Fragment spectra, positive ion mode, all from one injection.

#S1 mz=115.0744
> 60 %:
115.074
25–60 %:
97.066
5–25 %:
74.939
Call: Composition C6H11O2+; not identified further. A better scan would help confirm this. Eluted at 93 s.

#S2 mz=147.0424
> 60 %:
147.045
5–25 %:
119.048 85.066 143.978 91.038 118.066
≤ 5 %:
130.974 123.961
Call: Composition C9H7O2+; not identified further. A better scan would help confirm this. Eluted at 74 s.

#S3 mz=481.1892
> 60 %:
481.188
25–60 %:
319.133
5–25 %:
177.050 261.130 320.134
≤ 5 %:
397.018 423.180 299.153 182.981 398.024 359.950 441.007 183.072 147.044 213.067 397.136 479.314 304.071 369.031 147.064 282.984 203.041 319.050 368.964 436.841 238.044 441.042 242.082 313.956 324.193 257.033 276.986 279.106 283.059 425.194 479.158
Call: Best ion formula, uncertain: C18H34NaO13+. This ion alone may not settle the call. Confidence 0.69. Eluted at 88 s.
Peak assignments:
- 147.044 C9H7O2+
- 147.064 C6H11O4+
- 319.050 C8H15O13+ (C10H19Na lost)
- 319.133 C12H24NaO8+ (C6H10O5 lost)
- 397.136 C15H25O12+ (C3H9NaO lost)
- 423.180 C16H32NaO11+ (C2H2O2 lost)
- 425.194 C16H34NaO11+ (C2O2 lost)
- 481.188 C18H34NaO13+ precursor

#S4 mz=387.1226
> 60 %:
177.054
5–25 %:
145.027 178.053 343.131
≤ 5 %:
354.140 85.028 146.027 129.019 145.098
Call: Formula candidates: C16H23N2O7S+ 0.14. Eluted at 93 s.

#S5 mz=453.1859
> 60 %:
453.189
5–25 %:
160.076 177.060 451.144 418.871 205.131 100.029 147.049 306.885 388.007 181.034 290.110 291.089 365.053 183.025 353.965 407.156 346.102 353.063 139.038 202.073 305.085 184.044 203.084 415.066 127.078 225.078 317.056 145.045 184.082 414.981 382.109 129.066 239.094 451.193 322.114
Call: Likely formula C21H28N2O9 ([M+H]+, ion C21H29N2O9+). A better scan would help confirm this. Confidence 0.90. Eluted at 79 s.
Peak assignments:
- 129.066 C5H9N2O2+
- 139.038 C7H7O3+
- 160.076 C10H10NO+
- 181.034 C5H9O7+
- 183.025 C3H7N2O7+
- 184.044 C4H10NO7+
- 184.082 C5H14NO6+
- 203.084 C16H11+
- 305.085 C12H17O9+ (C9H12N2 lost)
- 322.114 C12H20NO9+ (C9H9N lost)
- 353.063 C14H13N2O9+ (C7H16 lost)
- 382.109 C17H20NO9+ (C4H9N lost)
- 453.189 C21H29N2O9+ precursor
Structure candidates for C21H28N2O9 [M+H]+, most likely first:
- 0.10 CN(C)CCc1c[nH]c2ccc(OC3OC(COC(=O)CC(=O)O)C(O)C(O)C3O)cc12 (in silico)
- 0.05 CN(C)CCc1c[nH]c2cccc(OC3OC(COC(=O)CC(=O)O)C(O)C(O)C3O)c12 (in silico)
- 0.85 none of these

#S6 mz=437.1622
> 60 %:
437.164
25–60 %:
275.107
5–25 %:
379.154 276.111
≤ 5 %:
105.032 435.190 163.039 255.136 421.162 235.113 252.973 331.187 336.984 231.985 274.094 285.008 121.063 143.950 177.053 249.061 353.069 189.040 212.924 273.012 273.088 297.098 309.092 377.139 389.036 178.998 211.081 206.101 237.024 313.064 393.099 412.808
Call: Likely formula C16H30O12 ([M+Na]+, ion C16H30NaO12+). This ion alone may not settle the call. Confidence 0.82. Eluted at 80 s.
Peak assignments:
- 163.039 C9H7O3+
- 189.040 C7H9O6+
- 211.081 C7H15O7+
- 237.024 C7H9O9+
- 249.061 C9H13O8+ (C7H17NaO4 lost)
- 275.107 C10H20NaO7+ (C6H10O5 lost)
- 297.098 C14H17O7+ (C2H13NaO5 lost)
- 353.069 C10H18NaO12+ (C6H12 lost)
- 377.139 C14H26NaO10+ (C2H4O2 lost)
- 379.154 C14H28NaO10+ (C2H2O2 lost)
- 393.099 C13H22NaO12+ (C3H8 lost)
- 437.164 C16H30NaO12+ precursor

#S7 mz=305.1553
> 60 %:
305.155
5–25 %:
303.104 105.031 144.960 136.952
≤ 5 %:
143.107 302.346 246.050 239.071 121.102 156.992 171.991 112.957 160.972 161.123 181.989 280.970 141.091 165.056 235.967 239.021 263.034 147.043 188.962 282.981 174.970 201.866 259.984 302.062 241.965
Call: Composition C12H26NaO7+; not identified further. This ion alone may not settle the call. Eluted at 91 s.

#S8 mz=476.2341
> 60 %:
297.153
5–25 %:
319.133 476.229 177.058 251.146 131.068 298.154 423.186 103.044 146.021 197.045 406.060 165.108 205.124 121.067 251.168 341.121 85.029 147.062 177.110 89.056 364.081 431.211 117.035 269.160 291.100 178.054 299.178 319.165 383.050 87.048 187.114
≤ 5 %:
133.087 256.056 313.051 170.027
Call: Best ion formula, uncertain: C18H38NO13+. A better scan would help confirm this. Confidence 0.70. Eluted at 88 s.
Peak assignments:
- 85.029 C4H5O2+
- 133.087 C6H13O3+
- 177.110 C8H17O4+
- 197.045 C9H9O5+
- 251.146 C11H23O6+
- 269.160 C11H25O7+
- 297.153 C12H25O8+ (C6H13NO5 lost)
- 423.186 C18H31O11+ (2 H2O + NH3 lost)
- 431.211 C17H35O12+ (CH3NO lost)
- 476.229 C18H38NO13+ precursor

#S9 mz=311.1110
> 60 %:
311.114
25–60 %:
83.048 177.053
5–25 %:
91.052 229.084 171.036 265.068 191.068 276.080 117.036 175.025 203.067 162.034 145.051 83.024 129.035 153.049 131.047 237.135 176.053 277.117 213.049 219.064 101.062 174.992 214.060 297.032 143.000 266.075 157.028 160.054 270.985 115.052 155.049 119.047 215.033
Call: Precursor loses C2H6O to 265.068, C6H12O6 to 131.047. Small ions: 83.024 C3H3N2O+. Eluted at 82 s.

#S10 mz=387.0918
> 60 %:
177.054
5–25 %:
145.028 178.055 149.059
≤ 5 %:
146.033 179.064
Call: [M+H]+ of C16H18O11; best candidate, uncertain: O-Feruloylgalactaric acid, COc1cc(C=CC(=O)OC(C(=O)O)C(O)C(O)C(O)C(=O)O)ccc1O. Confidence 0.50. Eluted at 92 s.
Peak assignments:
- 145.028 C9H5O2+
- 149.059 C9H9O2+
- 177.054 C10H9O3+
Structure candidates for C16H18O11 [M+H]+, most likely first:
- 0.50 O-Feruloylgalactaric acid, COc1cc(C=CC(=O)OC(C(=O)O)C(O)C(O)C(O)C(=O)O)ccc1O
- 0.50 none of these

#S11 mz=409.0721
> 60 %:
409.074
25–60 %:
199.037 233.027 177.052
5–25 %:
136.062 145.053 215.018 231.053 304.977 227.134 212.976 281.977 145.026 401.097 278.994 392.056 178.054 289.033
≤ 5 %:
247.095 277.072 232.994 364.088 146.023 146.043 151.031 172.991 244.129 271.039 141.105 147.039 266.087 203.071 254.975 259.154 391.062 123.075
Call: Likely O-Feruloylgalactaric acid, COc1cc(C=CC(=O)OC(C(=O)O)C(O)C(O)C(O)C(=O)O)ccc1O (C16H18O11, [M+Na]+). Likely class: Organooxygen compounds. A better scan would help confirm this. Confidence 0.80. Eluted at 85 s.
Peak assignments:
- 145.026 C7H6NaO2+
- 172.991 C2H5O9+
- 177.052 C8H10NaO3+
- 203.071 C12H11O3+
- 215.018 C8H7O7+ (C8H11NaO4 lost)
- 271.039 C9H12NaO8+ (C7H6O3 lost)
- 277.072 C14H13O6+ (C2H5NaO5 lost)
- 278.994 C6H8NaO11+ (C10H10 lost)
- 391.062 C16H16NaO10+ (H2O lost)
- 409.074 C16H18NaO11+ precursor
Structure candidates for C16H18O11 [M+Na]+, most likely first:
- 0.80 O-Feruloylgalactaric acid, COc1cc(C=CC(=O)OC(C(=O)O)C(O)C(O)C(O)C(=O)O)ccc1O
- 0.20 none of these

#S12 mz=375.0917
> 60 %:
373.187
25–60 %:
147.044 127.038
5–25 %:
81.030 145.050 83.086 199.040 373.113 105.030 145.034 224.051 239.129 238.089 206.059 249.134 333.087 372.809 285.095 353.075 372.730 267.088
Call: Best ion formula, uncertain: C15H19O11+. A better scan would help confirm this. Eluted at 90 s.

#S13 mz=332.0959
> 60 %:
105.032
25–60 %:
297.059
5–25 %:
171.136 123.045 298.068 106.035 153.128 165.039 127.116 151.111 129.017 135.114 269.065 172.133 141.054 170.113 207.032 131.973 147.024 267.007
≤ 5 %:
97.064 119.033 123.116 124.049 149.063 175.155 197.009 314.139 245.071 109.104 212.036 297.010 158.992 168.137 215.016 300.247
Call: Likely formula C13H14O9 ([M+NH4]+, ion C13H18NO9+). A better scan would help confirm this. Confidence 0.90. Eluted at 92 s.
Peak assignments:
- 97.064 C6H9O+
- 105.032 C7H5O+
- 119.033 C4H7O4+
- 123.045 C7H7O2+
- 123.116 C9H15+
- 129.017 C5H5O4+
- 141.054 C7H9O3+ (C6H9NO6 lost)
- 151.111 C10H15O+ (C3H3NO8 lost)
- 153.128 C10H17O+ (C3HNO8 lost)
- 165.039 C5H9O6+ (C8H9NO3 lost)
- 269.065 C12H13O7+ (CH5NO2 lost)
- 297.059 C13H13O8+ (H2O + NH3 lost)
Structure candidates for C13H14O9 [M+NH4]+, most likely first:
- 0.45 2-benzoyloxy-3,4,5-trihydroxyhexanedioic acid, O=C(OC(C(=O)O)C(O)C(O)C(O)C(=O)O)c1ccccc1
- 0.04 O=C(OC(C(O)C(=O)O)C(O)C(O)C(=O)O)c1ccccc1 (in silico)
- 0.51 none of these

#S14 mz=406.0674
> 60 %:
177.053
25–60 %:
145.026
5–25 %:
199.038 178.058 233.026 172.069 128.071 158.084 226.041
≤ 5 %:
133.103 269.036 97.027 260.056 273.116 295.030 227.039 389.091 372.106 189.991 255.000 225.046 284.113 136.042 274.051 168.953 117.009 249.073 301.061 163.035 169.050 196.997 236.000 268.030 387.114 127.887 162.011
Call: Formula candidates: C15H15F3N3O5S+ 0.12. Small ions: 128.071 C6H10NO2+. Eluted at 89 s.

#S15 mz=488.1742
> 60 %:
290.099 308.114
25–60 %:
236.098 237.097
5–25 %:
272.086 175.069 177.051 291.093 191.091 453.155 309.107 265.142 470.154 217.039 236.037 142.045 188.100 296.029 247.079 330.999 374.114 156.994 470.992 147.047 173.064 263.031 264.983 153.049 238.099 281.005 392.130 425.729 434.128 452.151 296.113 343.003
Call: Best ion formula, uncertain: C21H30NO12+. A better scan would help confirm this. Confidence 0.81. Eluted at 85 s.
Peak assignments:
- 191.091 C8H15O5+
- 236.037 C7H10NO8+
- 237.097 C9H17O7+
- 247.079 C10H15O7+
- 264.983 C7H5O11+
- 265.142 C15H21O4+
- 296.113 C14H18NO6+ (C7H12O6 lost)
- 308.114 C15H18NO6+ (C6H12O6 lost)
- 392.130 C19H22NO8+ (C2H8O4 lost)
- 434.128 C17H24NO12+ (C4H6 lost)
- 452.151 C21H26NO10+ (2 H2O lost)

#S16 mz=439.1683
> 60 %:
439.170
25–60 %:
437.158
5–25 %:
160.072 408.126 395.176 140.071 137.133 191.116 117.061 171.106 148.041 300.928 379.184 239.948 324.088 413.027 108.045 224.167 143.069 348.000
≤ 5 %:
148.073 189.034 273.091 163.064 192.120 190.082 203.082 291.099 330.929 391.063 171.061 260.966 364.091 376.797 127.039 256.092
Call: Likely formula C20H26N2O9 ([M+H]+, ion C20H27N2O9+). A better scan would help confirm this. Confidence 0.92. Eluted at 77 s.
Peak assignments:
- 108.045 C6H6NO+
- 127.039 C6H7O3+
- 137.133 C10H17+
- 140.071 C7H10NO2+
- 143.069 C7H11O3+
- 171.061 C3H11N2O6+
- 191.116 C11H15N2O+
- 203.082 C11H11N2O2+
- 291.099 C19H15O3+ (CH12N2O6 lost)
- 324.088 C18H14NO5+ (C2H13NO4 lost)
- 395.176 C19H27N2O7+ (CO2 lost)
- 408.126 C19H22NO9+ (CH5N lost)
- 439.170 C20H27N2O9+ precursor
Structure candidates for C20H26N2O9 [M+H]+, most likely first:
- 0.16 CNCCc1c[nH]c2ccc(OC3OC(COC(=O)CC(=O)O)C(O)C(O)C3O)cc12 (in silico)
- 0.84 none of these

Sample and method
Species: Citrus sinensis
Mass spectrometer: maXis 4G
Study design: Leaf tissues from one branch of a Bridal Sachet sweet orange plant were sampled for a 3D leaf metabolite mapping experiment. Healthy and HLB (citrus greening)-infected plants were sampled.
This injection: extract: ethanol (100%); material: leaf
Title: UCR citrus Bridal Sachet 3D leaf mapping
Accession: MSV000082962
